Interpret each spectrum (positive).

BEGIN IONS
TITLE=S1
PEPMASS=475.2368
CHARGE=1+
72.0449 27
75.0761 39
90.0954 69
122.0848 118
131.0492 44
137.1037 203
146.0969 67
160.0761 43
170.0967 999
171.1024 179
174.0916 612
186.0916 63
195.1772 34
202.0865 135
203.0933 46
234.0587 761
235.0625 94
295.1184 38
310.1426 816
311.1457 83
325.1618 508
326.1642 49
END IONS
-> Small ions: 146.0969 C10H12N+. RT 25.7 min.

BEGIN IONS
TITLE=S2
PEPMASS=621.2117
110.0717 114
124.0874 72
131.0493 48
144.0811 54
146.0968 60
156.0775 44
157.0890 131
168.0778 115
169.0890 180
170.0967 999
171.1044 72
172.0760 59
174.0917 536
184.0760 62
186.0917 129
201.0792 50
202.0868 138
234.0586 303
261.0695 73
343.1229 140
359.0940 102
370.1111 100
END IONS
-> Small ions: 168.0778 C7H10N3O2+, 146.0968 C10H12N+, 144.0811 C10H10N+, 124.0874 C6H10N3+, 110.0717 C5H8N3+. RT 25.7 min.

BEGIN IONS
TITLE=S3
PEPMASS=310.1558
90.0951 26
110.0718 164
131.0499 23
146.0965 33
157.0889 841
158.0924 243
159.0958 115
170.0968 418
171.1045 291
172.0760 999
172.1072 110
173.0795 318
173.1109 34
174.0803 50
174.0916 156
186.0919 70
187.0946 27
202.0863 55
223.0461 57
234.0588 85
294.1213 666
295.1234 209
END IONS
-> Likely formula C18H19N3O2 ([M+H]+, ion C18H20N3O2+). (p = 0.72). RT 25.7 min.

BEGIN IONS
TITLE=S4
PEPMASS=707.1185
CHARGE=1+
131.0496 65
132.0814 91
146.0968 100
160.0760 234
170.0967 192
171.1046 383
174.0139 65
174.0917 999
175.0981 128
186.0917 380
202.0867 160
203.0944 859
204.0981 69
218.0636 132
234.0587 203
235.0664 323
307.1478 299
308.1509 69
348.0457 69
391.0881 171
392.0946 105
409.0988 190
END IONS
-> Small ions: 146.0968 C10H12N+, 132.0814 C9H10N+. RT 25.7 min.

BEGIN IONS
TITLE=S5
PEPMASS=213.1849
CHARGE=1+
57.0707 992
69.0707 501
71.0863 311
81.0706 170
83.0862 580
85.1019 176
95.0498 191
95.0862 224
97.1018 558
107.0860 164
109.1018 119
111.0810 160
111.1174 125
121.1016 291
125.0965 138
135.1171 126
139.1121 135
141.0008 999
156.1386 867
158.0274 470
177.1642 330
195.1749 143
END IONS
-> Likely formula C13H24O2 ([M+H]+, ion C13H25O2+). (p = 0.77). RT 25.7 min.

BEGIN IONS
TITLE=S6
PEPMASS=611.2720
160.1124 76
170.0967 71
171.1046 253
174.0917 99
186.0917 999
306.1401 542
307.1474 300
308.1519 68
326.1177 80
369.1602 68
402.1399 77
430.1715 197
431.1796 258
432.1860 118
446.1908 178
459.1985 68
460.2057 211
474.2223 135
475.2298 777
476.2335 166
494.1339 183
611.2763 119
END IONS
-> Possibly a dimer of the ion at 306.1401. Small ions: 160.1124 C11H14N+. RT 25.7 min.

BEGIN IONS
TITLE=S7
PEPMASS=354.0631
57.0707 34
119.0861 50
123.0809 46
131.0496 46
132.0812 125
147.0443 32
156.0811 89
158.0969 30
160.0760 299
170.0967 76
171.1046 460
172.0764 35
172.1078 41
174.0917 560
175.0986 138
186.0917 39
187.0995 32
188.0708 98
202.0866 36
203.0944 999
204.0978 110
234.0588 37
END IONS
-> Ranked ion formulas (unconfirmed): C19H16NO2S2+ 0.26. Small ions: 156.0811 C11H10N+, 132.0812 C9H10N+, 119.0861 C9H11+. RT 25.7 min.

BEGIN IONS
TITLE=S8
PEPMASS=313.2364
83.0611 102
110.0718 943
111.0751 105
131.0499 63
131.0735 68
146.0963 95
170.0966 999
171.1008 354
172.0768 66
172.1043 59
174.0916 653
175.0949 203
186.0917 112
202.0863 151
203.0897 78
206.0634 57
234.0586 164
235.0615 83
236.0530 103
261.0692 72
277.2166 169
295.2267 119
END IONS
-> Ranked ion formulas (unconfirmed): C14H29N6O2+ 0.15. Precursor loses H2O to 295.2267, 2 H2O to 277.2166. Small ions: 110.0718 C5H8N3+, 83.0611 C4H7N2+. Commonly read as 110.0718 (histidine immonium), though other structures fit. RT 25.7 min.

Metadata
Source given for the study: environmental samples
Study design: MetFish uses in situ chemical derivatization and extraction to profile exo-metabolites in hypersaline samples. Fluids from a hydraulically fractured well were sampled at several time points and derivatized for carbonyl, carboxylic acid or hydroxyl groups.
Material: fracking fluid
Method: amino acid targeted analysis
Dataset: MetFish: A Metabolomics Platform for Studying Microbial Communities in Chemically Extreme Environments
